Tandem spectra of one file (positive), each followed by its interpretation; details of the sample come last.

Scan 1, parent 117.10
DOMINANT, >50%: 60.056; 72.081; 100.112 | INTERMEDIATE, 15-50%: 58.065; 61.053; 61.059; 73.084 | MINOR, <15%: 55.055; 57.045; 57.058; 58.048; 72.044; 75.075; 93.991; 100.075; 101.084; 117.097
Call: Small ions: 100.075 C5H10NO+, 57.045 C2H5N2+. Retention time: 18.0 min.

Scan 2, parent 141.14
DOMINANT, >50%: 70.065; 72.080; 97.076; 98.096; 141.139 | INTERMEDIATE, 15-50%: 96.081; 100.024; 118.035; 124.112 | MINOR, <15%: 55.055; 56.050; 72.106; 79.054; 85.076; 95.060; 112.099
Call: Small ions: 124.112 C8H14N+, 98.096 C6H12N+, 97.076 C5H9N2+, 96.081 C6H10N+, 72.080 C4H10N+, 70.065 C4H8N+. Retention time: 18.0 min.

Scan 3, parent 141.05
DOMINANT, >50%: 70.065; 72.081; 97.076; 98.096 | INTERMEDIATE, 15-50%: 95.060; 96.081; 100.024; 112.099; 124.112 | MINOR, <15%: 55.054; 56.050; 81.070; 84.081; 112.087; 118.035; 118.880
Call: Small ions: 55.054 C4H7+. Retention time: 18.0 min.

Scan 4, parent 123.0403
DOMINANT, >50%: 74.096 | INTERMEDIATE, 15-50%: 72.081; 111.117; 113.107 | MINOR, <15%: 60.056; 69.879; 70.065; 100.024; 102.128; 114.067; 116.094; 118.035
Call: Not annotated. Retention time: 18.0 min.

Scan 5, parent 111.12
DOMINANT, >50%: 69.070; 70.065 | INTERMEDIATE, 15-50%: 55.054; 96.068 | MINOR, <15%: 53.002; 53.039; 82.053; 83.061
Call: Not annotated. Retention time: 18.0 min.

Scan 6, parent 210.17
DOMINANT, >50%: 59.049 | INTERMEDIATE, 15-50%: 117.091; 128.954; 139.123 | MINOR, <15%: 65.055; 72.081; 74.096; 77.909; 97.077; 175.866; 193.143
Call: Small ions: 139.123 C8H15N2+, 74.096 C4H12N+. Retention time: 18.1 min.

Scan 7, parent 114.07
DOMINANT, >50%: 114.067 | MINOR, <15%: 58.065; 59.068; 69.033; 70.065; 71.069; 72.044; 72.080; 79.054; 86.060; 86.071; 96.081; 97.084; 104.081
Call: Unassigned. Retention time: 18.1 min.

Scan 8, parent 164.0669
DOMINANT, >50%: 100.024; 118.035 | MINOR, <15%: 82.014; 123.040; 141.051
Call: Likely magnesium adduct ion: MgC6H10N3O+. Confidence 0.56. Retention time: 18.2 min.

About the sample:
Organism: Homo sapiens
Instrument: Q Exactive
Smoking: NonSmoker
Extract: chloroform/methanol/water (1:3:1)
Clinical group: resistant hypertension patients
Material: urine
Method: pHILIC, Q Exactive, positive mode MS/MS
Data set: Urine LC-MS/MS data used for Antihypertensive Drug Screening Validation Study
